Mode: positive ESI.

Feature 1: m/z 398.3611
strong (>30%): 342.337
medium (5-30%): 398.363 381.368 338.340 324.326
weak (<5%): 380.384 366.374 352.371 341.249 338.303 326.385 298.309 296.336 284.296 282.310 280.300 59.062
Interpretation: Ion C24H48NO3+, likely [M+H]+ of C24H47NO3; structure open. Confidence 0.81. Eluted at 290 s.
Fragment ions: 284.296 C18H38NO+; 324.326 C21H42NO+ loss of C3H6O2; 338.340 C22H44NO+ loss of C2H4O2; 342.337 C21H44NO2+ loss of C3H4O; 398.363 C24H48NO3+ precursor

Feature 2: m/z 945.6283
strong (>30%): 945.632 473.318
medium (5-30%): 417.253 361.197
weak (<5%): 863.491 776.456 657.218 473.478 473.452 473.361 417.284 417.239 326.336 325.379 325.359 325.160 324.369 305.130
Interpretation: Best ion formula, uncertain: C58H91O6P2+. Confidence 0.65. Eluted at 280 s.
Fragment ions: 361.197 C28H25+; 945.632 C58H91O6P2+ precursor

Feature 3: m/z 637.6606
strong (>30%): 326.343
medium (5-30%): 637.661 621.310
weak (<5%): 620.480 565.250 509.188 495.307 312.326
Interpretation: Formula candidates: C41H85N2O2+ (56% of fragment height). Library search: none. Eluted at 280 s.

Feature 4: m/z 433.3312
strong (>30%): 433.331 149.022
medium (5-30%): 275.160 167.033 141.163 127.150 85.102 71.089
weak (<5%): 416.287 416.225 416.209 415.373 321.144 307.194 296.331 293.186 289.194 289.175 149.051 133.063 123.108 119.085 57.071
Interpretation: The ion is C27H45O4+. This scan alone may not settle the call. Eluted at 300 s.

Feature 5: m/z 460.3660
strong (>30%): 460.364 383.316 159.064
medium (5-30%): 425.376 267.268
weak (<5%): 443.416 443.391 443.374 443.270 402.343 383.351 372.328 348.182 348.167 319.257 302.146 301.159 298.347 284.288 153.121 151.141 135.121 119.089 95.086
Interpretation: Best ion formula, uncertain: C25H50NO6+. Eluted at 284 s.
Fragment ions: 267.268 C18H35O+; 383.316 C23H43O4+ loss of C2H7NO2; 460.364 C25H50NO6+ precursor

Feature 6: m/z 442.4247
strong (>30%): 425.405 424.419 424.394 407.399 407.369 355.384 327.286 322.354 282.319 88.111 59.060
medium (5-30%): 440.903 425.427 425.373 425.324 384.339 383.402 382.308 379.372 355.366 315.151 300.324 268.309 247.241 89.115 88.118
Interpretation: Best ion formula, uncertain: C27H56NO3+. Eluted at 295 s.

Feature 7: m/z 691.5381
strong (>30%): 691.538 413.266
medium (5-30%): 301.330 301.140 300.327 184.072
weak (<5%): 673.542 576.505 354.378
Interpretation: Formula candidates: C37H76N2O7P+ (82% of fragment height). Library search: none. Eluted at 293 s.

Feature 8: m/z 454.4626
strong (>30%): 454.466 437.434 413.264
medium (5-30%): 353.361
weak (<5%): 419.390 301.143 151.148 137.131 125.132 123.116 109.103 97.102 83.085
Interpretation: Best ion formula, uncertain: C29H60NO2+. Eluted at 287 s.

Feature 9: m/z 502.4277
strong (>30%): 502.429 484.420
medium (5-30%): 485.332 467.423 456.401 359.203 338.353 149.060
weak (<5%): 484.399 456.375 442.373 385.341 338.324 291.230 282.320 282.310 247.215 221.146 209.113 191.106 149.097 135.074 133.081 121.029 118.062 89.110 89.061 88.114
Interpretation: Best ion formula, uncertain: C32H56NO3+. This scan alone may not settle the call. Eluted at 292 s.

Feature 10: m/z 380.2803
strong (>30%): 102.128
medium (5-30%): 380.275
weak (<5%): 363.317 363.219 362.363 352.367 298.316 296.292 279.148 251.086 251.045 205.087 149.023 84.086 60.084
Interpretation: By mass alone: 102.128 C6H16N+. Formula candidates: C22H38NO4+ (50% of fragment height). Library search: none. Eluted at 296 s.

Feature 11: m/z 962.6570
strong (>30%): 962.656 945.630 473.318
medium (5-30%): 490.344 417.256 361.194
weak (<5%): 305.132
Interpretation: Best ion formula, uncertain: C58H94NO6P2+. This ion alone may not settle the call. Confidence 0.70. Eluted at 278 s.
Fragment ions: 945.630 C58H91O6P2+ loss of NH3; 962.656 C58H94NO6P2+ precursor

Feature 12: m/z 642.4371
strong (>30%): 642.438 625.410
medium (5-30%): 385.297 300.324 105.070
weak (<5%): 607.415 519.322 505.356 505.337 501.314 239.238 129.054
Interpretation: Best ion formula, uncertain: C38H60NO7+. Confidence 0.51. Eluted at 298 s.
Fragment ions: 105.070 C8H9+; 385.297 C22H41O5+; 625.410 C38H57O7+ loss of NH3; 642.438 C38H60NO7+ precursor
Possible structures for C38H56O7 [M+NH4]+ (probability): CCCCCCCCCCCCCCCC(=O)OCC(O)C1OC(c2ccc(C)cc2)OC2COC(c3ccc(C)cc3)OC21 (in silico) 0.10; something else 0.90

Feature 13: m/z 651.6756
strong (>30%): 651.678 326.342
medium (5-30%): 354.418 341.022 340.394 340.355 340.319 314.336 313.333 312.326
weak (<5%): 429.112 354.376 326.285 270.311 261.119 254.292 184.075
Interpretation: Best ion formula, uncertain: C42H87N2O2+. Confidence 0.62. Eluted at 280 s.
Fragment ions: 312.326 C20H42NO+; 326.342 C21H44NO+; 340.319 C21H42NO2+; 340.394 C23H50N+; 651.678 C42H87N2O2+ precursor

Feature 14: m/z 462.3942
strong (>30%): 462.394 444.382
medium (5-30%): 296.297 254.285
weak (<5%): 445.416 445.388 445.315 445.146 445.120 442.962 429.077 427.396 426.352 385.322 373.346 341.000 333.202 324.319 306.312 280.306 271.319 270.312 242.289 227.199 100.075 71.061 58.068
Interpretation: Ion C29H52NO3+, likely [M+H]+ of C29H51NO3; structure open. Confidence 0.71. Eluted at 295 s.
Fragment ions: 227.199 C14H27O2+; 254.285 C17H36N+; 444.382 C29H50NO2+ loss of H2O; 462.394 C29H52NO3+ precursor

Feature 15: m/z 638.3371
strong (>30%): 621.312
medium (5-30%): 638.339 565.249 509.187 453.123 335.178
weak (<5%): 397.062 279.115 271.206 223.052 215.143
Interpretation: Best ion formula, uncertain: C33H54NO7P2+. Confidence 0.59. Eluted at 281 s.
Fragment ions: 279.115 C15H20O3P+; 453.123 C21H27O7P2+; 509.187 C25H35O7P2+; 565.249 C29H43O7P2+ loss of C4H11N; 621.312 C33H51O7P2+ loss of NH3; 638.339 C33H54NO7P2+ precursor
Possible structures for C33H50O7P2 [M+NH4]+ (probability): CC(C)(C)c1ccc(OP2OCC3(CO2)COP(=O)(Oc2ccc(C(C)(C)C)cc2C(C)(C)C)OC3)c(C(C)(C)C)c1 0.39; something else 0.61

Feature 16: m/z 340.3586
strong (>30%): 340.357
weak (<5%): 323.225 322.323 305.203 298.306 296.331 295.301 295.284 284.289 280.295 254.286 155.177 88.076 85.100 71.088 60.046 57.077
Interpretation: Best ion formula, uncertain: C22H46NO+. This scan alone may not settle the call. Eluted at 289 s.

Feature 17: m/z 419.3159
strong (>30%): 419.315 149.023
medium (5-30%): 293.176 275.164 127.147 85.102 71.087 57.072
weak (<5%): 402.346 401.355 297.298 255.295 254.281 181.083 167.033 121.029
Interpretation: [M+H]+ of C26H42O4; probably Diisononyl phthalate, CC(C)CCCCCCOC(=O)c1ccccc1C(=O)OCCCCCCC(C)C or a near isomer. Likely class: Benzene and substituted derivatives. Confidence 0.76. Eluted at 290 s.
Fragment ions: 85.102 C6H13+; 149.023 C8H5O3+; 167.033 C8H7O4+; 275.164 C17H23O3+; 293.176 C17H25O4+; 419.315 C26H43O4+ precursor
Possible structures for C26H42O4 [M+H]+ (probability): Diisononyl phthalate, CC(C)CCCCCCOC(=O)c1ccccc1C(=O)OCCCCCCC(C)C 0.76; Bis(3,5,5-trimethylhexyl) phthalate, CC(CCOC(=O)c1ccccc1C(=O)OCCC(C)CC(C)(C)C)CC(C)(C)C 0.08; something else 0.16

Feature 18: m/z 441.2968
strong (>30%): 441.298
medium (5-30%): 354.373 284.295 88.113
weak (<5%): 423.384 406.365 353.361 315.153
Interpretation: The ion is C26H42NaO4+. This ion alone may not settle the call. Eluted at 290 s.

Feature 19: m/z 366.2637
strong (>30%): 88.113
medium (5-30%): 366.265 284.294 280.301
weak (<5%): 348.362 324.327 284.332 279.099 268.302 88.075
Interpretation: Best ion formula, uncertain: C21H36NO4+. This scan alone may not settle the call. Confidence 0.82. Eluted at 294 s.
Fragment ions: 88.113 C5H14N+; 366.265 C21H36NO4+ precursor

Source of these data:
Source: Mus musculus
Study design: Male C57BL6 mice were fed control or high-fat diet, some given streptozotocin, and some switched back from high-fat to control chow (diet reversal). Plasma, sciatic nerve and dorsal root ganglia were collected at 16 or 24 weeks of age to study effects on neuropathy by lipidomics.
Sample metadata: material: dorsal root ganglia; time: 24 weeks of age; treatment: high-fat diet; strain: C57BL/6
Project: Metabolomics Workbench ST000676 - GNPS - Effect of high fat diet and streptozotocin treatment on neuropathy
